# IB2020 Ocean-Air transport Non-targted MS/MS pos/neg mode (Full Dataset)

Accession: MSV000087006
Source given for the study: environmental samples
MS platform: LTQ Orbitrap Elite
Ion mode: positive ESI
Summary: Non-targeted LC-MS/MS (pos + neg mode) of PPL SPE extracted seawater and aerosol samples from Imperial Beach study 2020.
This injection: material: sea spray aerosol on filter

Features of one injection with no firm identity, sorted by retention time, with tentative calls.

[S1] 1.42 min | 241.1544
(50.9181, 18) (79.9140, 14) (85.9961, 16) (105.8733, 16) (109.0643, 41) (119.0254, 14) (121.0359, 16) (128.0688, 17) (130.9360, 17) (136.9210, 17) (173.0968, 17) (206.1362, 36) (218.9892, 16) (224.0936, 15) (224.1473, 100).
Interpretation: The ion is C12H21N2O3+. This scan alone may not settle the call. Some main peaks are unassigned, so the spectrum may be mixed.

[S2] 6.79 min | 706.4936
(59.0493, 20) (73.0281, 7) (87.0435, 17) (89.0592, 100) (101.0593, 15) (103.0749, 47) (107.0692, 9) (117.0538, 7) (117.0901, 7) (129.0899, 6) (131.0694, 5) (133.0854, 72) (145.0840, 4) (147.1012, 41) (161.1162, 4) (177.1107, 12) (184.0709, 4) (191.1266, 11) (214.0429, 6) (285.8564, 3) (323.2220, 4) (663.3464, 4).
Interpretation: Best ion formula, uncertain: C33H72NO14+. (p = 0.53).
Structure candidates for C33H68O14 [M+NH4]+, most likely first: 0.12 CCCCCCOCCOCCOCCOCCOCCOCCOCCOCCOCCOCCOCCOCCOCCOC (in silico); 0.88 something else
Peak assignments: 191.1266 C9H19O4+; 177.1107 C8H17O4+; 147.1012 C7H15O3+; 133.0854 C6H13O3+; 131.0694 C6H11O3+; 129.0899 C7H13O2+; 117.0901 C6H13O2+; 117.0538 C5H9O3+; 107.0692 C4H11O3+; 103.0749 C5H11O2+; 101.0593 C5H9O2+; 89.0592 C4H9O2+; 87.0435 C4H7O2+; 73.0281 C3H5O2+; 59.0493 C3H7O+

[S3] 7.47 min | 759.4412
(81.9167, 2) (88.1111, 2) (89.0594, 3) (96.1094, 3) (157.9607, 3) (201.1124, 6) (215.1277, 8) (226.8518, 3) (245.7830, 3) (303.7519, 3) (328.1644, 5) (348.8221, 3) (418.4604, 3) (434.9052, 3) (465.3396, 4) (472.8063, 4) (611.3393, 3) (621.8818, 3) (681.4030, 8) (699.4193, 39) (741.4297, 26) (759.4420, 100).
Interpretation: Mass differences fit H2O to 741.4297, C2H4O2 to 699.4193. Ranked ion formulas (unconfirmed): C41H63N2O11+, score 0.59. The first would be C41H62N2O11 as [M+H]+. Under C41H63N2O11+: fragments: 741.4297 C41H61N2O10+, 699.4193 C39H59N2O9+, 611.3393 C32H51O11+, 465.3396 C24H49O8+, 215.1277 C11H19O4+, 201.1124 C10H17O4+, 88.1111 C5H14N+. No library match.

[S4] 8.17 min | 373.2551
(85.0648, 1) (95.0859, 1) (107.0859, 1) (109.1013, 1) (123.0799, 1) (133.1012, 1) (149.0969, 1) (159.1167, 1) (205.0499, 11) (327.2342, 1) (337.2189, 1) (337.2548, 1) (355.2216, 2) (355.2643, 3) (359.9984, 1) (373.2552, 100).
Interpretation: Fragments with one fitting formula: 159.1167 C12H15+, 133.1012 C10H13+, 109.1013 C8H13+, 107.0859 C8H11+, 95.0859 C7H11+. No confident formula. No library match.

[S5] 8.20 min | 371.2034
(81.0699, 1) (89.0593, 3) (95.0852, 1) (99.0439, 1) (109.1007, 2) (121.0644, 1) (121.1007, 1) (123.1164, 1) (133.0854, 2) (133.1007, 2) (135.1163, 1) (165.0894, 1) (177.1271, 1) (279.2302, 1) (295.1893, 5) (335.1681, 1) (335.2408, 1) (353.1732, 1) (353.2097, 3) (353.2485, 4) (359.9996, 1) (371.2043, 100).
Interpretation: C17H32NaO7+; most likely C17H32O7 as [M+Na]+. No structure assigned. This ion alone may not settle the call. (p = 0.72).
Peak assignments: 371.2043 C17H32NaO7+ precursor; 295.1893 C17H27O4+; 177.1271 C12H17O+; 135.1163 C10H15+; 133.1007 C10H13+; 133.0854 C6H13O3+; 123.1164 C9H15+; 121.1007 C9H13+; 121.0644 C8H9O+; 109.1007 C8H13+; 99.0439 C5H7O2+; 95.0852 C7H11+; 89.0593 C4H9O2+; 81.0699 C6H9+

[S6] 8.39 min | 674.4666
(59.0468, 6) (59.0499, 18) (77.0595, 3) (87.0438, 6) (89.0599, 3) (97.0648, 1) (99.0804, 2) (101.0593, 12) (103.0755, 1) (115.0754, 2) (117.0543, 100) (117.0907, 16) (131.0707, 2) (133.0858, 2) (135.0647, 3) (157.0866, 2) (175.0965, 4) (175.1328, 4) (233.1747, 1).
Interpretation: Best ion formula, uncertain: C32H68NO13+. (p = 0.51).
Peak assignments: 175.0965 C8H15O4+; 117.0907 C6H13O2+; 117.0543 C5H9O3+; 101.0593 C5H9O2+; 87.0438 C4H7O2+; 59.0499 C3H7O+

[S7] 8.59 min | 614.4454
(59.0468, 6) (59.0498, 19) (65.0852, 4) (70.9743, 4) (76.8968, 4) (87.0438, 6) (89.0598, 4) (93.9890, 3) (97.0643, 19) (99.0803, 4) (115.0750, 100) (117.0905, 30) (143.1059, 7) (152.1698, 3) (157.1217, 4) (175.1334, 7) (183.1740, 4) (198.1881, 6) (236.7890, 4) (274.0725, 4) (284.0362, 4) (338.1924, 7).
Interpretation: C30H64NO11+; most likely C30H60O11 as [M+NH4]+. No structure assigned. (p = 0.89).
Structure candidates for C30H60O11 [M+NH4]+, most likely first: 0.13 CC(O)COC(C)COC(C)COC(C)COC(C)COC(C)COC(C)COC(C)COC(C)COCC1CO1 (in silico); 0.87 something else
Peak assignments: 143.1059 C8H15O2+; 117.0905 C6H13O2+; 115.0750 C6H11O2+; 99.0803 C6H11O+; 97.0643 C6H9O+; 87.0438 C4H7O2+; 59.0498 C3H7O+

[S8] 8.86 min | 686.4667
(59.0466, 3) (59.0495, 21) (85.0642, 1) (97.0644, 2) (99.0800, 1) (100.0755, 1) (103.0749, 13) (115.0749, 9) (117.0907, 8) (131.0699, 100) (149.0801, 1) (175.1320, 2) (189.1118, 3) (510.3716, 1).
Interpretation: Best ion formula, uncertain: C33H68NO13+. (p = 0.68).
Peak assignments: 131.0699 C6H11O3+; 117.0907 C6H13O2+; 115.0749 C6H11O2+; 103.0749 C5H11O2+; 59.0495 C3H7O+

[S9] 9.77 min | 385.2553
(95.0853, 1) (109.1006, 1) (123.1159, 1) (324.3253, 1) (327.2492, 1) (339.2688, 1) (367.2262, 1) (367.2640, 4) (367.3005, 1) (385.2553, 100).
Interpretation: Fragments with one fitting formula: 123.1159 C9H15+, 109.1006 C8H13+, 95.0853 C7H11+. No confident formula. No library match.

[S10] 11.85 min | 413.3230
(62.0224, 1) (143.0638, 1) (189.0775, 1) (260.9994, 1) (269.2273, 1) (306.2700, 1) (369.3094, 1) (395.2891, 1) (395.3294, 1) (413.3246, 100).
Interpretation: The ion is C22H46NaO5+. This ion alone may not settle the call.

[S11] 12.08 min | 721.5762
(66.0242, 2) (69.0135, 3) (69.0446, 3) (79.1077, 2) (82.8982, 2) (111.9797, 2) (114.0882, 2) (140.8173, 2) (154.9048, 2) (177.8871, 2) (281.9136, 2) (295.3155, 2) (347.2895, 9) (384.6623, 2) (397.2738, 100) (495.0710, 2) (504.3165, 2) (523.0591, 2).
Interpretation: C42H82NaO5S+; most likely C42H82O5S as [M+Na]+. No structure assigned. This ion alone may not settle the call. (p = 0.78).
Peak assignments: 397.2738 C21H42NaO3S+; 347.2895 C21H40NaO2+
